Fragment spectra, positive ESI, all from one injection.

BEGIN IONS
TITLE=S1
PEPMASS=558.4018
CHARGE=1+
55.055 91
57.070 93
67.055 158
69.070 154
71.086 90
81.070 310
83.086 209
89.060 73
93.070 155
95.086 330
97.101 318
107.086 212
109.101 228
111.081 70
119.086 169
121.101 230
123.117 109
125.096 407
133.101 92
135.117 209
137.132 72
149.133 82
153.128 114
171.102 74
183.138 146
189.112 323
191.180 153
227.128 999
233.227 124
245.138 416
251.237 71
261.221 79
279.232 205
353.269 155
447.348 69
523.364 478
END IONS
Best ion formula, uncertain: C30H56NO8+. RT = 5.5 min.
Peak assignments: 55.055 C4H7+ | 57.070 C4H9+ | 67.055 C5H7+ | 69.070 C5H9+ | 71.086 C5H11+ | 81.070 C6H9+ | 83.086 C6H11+ | 93.070 C7H9+ | 95.086 C7H11+ | 97.101 C7H13+ | 107.086 C8H11+ | 109.101 C8H13+ | 111.081 C7H11O+ | 119.086 C9H11+ | 123.117 C9H15+ | 125.096 C8H13O+ | 135.117 C10H15+ | 137.132 C10H17+ | 149.133 C11H17+ | 153.128 C10H17O+ | 171.102 C9H15O3+ | 183.138 C11H19O2+ | 189.112 C9H17O4+ | 191.180 C14H23+ | 227.128 C12H19O4+ | 233.227 C17H29+ | 245.138 C12H21O5+ | 251.237 C17H31O+ | 261.221 C18H29O+ | 279.232 C18H31O2+ | 353.269 C21H37O4+ | 447.348 C28H47O4+ | 523.364 C30H51O7+

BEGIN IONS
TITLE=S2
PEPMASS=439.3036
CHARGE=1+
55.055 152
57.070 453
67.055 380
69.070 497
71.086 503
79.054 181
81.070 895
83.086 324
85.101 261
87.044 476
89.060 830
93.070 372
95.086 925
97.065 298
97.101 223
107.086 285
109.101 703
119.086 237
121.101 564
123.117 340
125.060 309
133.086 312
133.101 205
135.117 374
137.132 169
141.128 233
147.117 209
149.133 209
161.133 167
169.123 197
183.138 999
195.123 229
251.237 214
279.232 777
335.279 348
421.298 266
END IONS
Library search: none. Tentative formulas, best first: C25H43O6+, score 0.39. By mass alone: 161.133 C12H17+, 149.133 C11H17+, 147.117 C11H15+, 137.132 C10H17+, 135.117 C10H15+, 123.117 C9H15+, 119.086 C9H11+, 109.101 C8H13+, 107.086 C8H11+, 97.101 C7H13+, 95.086 C7H11+, 93.070 C7H9+, 89.060 C4H9O2+, 87.044 C4H7O2+, 85.101 C6H13+, 83.086 C6H11+, 81.070 C6H9+, 79.054 C6H7+, 71.086 C5H11+, 69.070 C5H9+, 67.055 C5H7+, 57.070 C4H9+, 55.055 C4H7+. Often a marker: 89.060 (polyethylene glycol unit); isomers are possible. RT = 5.4 min

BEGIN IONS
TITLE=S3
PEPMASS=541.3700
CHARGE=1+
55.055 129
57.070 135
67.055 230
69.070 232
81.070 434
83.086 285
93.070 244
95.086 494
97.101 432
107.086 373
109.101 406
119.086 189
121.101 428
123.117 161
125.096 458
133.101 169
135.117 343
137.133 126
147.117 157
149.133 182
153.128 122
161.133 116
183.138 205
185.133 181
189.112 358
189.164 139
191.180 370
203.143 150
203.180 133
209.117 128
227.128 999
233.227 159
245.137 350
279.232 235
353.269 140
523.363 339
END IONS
Best ion formula, uncertain: C30H53O8+. (p = 0.56). RT = 5.5 min.
Peak assignments: 55.055 C4H7+ | 57.070 C4H9+ | 67.055 C5H7+ | 69.070 C5H9+ | 81.070 C6H9+ | 83.086 C6H11+ | 93.070 C7H9+ | 95.086 C7H11+ | 97.101 C7H13+ | 107.086 C8H11+ | 109.101 C8H13+ | 119.086 C9H11+ | 123.117 C9H15+ | 125.096 C8H13O+ | 135.117 C10H15+ | 137.133 C10H17+ | 147.117 C11H15+ | 149.133 C11H17+ | 153.128 C10H17O+ | 161.133 C12H17+ | 183.138 C11H19O2+ | 185.133 C14H17+ | 189.112 C9H17O4+ | 189.164 C14H21+ | 191.180 C14H23+ | 203.143 C14H19O+ | 203.180 C15H23+ | 209.117 C12H17O3+ | 227.128 C12H19O4+ | 233.227 C17H29+ | 245.137 C12H21O5+ | 279.232 C18H31O2+ | 353.269 C21H37O4+ | 523.363 C30H51O7+

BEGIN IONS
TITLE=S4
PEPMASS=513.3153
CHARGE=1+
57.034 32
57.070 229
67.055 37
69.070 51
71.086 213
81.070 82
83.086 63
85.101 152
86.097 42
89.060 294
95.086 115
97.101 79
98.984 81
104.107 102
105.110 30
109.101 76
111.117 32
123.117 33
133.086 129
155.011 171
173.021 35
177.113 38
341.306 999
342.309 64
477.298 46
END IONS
Tentatively the lipid LPG 18:0 (C24H49O9P, [M+H]+). A better scan would help confirm this. (p = 0.52). RT = 5.5 min.
Peak assignments: 57.070 C4H9+ | 69.070 C5H9+ | 71.086 C5H11+ | 81.070 C6H9+ | 83.086 C6H11+ | 85.101 C6H13+ | 89.060 C4H9O2+ | 95.086 C7H11+ | 97.101 C7H13+ | 98.984 H4O4P+ | 109.101 C8H13+ | 155.011 C3H8O5P+ | 341.306 C21H41O3+ | 477.298 C24H46O7P+

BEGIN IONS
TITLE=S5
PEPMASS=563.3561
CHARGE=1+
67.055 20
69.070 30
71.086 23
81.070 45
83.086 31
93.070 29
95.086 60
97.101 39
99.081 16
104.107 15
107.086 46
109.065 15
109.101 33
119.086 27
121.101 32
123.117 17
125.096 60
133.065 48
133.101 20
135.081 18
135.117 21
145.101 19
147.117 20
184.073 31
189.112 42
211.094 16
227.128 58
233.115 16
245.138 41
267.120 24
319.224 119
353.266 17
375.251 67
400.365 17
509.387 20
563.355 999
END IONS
Best ion formula, uncertain: C30H52NaO8+. RT = 5.5 min.
Peak assignments: 67.055 C5H7+ | 69.070 C5H9+ | 71.086 C5H11+ | 81.070 C6H9+ | 83.086 C6H11+ | 93.070 C7H9+ | 95.086 C7H11+ | 97.101 C7H13+ | 99.081 C6H11O+ | 107.086 C8H11+ | 109.065 C7H9O+ | 109.101 C8H13+ | 119.086 C9H11+ | 123.117 C9H15+ | 125.096 C8H13O+ | 133.065 C9H9O+ | 135.081 C9H11O+ | 135.117 C10H15+ | 145.101 C11H13+ | 147.117 C11H15+ | 184.073 C9H12O4+• | 189.112 C9H17O4+ | 211.094 C9H16NaO4+ | 227.128 C12H19O4+ | 233.115 C12H18NaO3+ | 245.138 C12H21O5+ | 267.120 C12H20NaO5+ | 319.224 C18H32NaO3+ | 353.266 C19H38NaO4+ | 563.355 precursor

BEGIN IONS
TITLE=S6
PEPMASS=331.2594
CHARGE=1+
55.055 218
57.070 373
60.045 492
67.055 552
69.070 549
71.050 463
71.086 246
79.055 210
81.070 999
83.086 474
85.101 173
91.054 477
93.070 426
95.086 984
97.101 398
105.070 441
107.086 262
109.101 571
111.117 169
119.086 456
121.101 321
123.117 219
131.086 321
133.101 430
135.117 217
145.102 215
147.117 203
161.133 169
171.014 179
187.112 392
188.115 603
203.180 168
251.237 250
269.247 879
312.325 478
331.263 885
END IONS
Best ion formula, uncertain: C20H36NaO2+. Another ion of the same compound would help confirm this. (p = 0.55). RT = 5.4 min.
Peak assignments: 55.055 C4H7+ | 57.070 C4H9+ | 67.055 C5H7+ | 69.070 C5H9+ | 71.050 C4H7O+ | 71.086 C5H11+ | 79.055 C6H7+ | 81.070 C6H9+ | 83.086 C6H11+ | 85.101 C6H13+ | 91.054 C7H7+ | 93.070 C7H9+ | 95.086 C7H11+ | 97.101 C7H13+ | 105.070 C8H9+ | 107.086 C8H11+ | 109.101 C8H13+ | 111.117 C8H15+ | 119.086 C9H11+ | 123.117 C9H15+ | 131.086 C10H11+ | 135.117 C10H15+ | 145.102 C11H13+ | 147.117 C11H15+ | 161.133 C12H17+ | 203.180 C15H23+ | 251.237 C17H31O+ | 269.247 C17H33O2+ | 331.263 precursor

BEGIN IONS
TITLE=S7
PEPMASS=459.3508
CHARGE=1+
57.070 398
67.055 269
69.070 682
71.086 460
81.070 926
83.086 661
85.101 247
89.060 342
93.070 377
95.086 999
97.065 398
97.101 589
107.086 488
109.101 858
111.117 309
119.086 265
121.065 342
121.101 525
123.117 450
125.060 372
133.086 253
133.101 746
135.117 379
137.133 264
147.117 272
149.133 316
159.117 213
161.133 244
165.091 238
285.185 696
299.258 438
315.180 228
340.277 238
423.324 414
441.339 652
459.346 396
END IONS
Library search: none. No confident formula. Neutral losses: H2O to 441.339. By mass alone: 161.133 C12H17+, 159.117 C12H15+, 149.133 C11H17+, 147.117 C11H15+, 137.133 C10H17+, 135.117 C10H15+, 123.117 C9H15+, 119.086 C9H11+, 111.117 C8H15+, 109.101 C8H13+, 107.086 C8H11+, 97.101 C7H13+, 95.086 C7H11+, 93.070 C7H9+, 89.060 C4H9O2+, 85.101 C6H13+, 83.086 C6H11+, 81.070 C6H9+, 71.086 C5H11+, 69.070 C5H9+, 67.055 C5H7+, 57.070 C4H9+. Often a marker: 89.060 (polyethylene glycol unit); isomers are possible. RT = 5.4 min

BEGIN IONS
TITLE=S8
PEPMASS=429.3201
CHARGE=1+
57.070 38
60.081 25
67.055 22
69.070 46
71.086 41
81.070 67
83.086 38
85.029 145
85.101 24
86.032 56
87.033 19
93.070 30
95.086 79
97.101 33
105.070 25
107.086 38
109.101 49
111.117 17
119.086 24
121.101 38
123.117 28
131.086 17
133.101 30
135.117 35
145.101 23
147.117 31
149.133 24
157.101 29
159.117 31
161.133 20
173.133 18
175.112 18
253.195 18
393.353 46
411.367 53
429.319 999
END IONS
Best ion formula, uncertain: C24H45O6+. (p = 0.70). RT = 5.5 min.
Peak assignments: 57.070 C4H9+ | 67.055 C5H7+ | 69.070 C5H9+ | 71.086 C5H11+ | 81.070 C6H9+ | 83.086 C6H11+ | 85.029 C4H5O2+ | 85.101 C6H13+ | 93.070 C7H9+ | 95.086 C7H11+ | 97.101 C7H13+ | 105.070 C8H9+ | 107.086 C8H11+ | 109.101 C8H13+ | 111.117 C8H15+ | 119.086 C9H11+ | 123.117 C9H15+ | 131.086 C10H11+ | 135.117 C10H15+ | 145.101 C11H13+ | 147.117 C11H15+ | 149.133 C11H17+ | 157.101 C12H13+ | 159.117 C12H15+ | 161.133 C12H17+ | 173.133 C13H17+ | 175.112 C12H15O+ | 429.319 precursor

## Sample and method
Source: Homo sapiens
Acquired on: Q Exactive
Extract: ethanol-water (9:1)
Clinical group: healthy
Method: C18 positive ESI, Q Exactive
Material: vagina
Study: Amerindians UrbanizationGradient
